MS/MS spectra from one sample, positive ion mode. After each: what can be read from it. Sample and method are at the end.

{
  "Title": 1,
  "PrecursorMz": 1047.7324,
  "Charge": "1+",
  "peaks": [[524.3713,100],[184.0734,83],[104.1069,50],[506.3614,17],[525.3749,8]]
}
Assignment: Composition C52H109N2O14P2+; not identified further. Class: Glycerophospholipids. (p = 0.99). It comes off at 9.2 min.
Peaks: 184.0734 = C5H15NO4P+; 104.1069 = C5H14NO+

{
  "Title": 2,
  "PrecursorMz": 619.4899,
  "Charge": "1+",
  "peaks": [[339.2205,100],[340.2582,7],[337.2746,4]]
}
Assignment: Ion formula probably C36H68NaO6+. A better scan would help confirm this. Some main peaks are unassigned, so the spectrum may be mixed. It comes off at 9.1 min.

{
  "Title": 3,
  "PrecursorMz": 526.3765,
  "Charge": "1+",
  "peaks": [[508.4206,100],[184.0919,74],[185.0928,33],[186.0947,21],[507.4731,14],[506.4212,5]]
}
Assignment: Ion formula probably C26H55NO7P+. What was isolated is the M+2 isotope of that ion. It comes off at 8.9 min.

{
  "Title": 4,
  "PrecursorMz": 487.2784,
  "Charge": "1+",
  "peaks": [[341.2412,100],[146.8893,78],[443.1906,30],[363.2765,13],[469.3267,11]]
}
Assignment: Ion formula probably C23H45NaO7P+. A better scan would help confirm this. It comes off at 9.3 min.

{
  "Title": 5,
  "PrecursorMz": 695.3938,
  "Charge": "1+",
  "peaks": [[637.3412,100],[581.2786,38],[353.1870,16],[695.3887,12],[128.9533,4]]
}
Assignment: Tentative formulas, best first: C32H59N2O14+ 0.14. It comes off at 9.4 min.

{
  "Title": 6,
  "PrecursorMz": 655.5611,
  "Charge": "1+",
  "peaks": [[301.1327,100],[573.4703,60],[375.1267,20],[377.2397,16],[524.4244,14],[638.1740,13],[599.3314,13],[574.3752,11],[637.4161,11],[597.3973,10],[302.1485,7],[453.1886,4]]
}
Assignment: Ion formula probably C38H75N2O6+. A better scan would help confirm this. It comes off at 8.9 min.

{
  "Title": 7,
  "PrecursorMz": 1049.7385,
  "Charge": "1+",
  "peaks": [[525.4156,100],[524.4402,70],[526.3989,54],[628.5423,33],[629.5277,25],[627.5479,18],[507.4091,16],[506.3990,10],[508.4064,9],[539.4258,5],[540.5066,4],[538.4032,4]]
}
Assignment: Composition C52H109N2O14P2+; not identified further. What was isolated is the M+2 isotope of that ion. It comes off at 9.2 min.

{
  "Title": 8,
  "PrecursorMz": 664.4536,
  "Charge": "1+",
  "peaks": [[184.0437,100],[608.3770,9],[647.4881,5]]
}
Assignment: Ion formula probably C34H67NO9P+. A better scan would help confirm this. (p = 0.71). It comes off at 9.4 min.

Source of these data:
Instrument: LTQ Velos ETD
Study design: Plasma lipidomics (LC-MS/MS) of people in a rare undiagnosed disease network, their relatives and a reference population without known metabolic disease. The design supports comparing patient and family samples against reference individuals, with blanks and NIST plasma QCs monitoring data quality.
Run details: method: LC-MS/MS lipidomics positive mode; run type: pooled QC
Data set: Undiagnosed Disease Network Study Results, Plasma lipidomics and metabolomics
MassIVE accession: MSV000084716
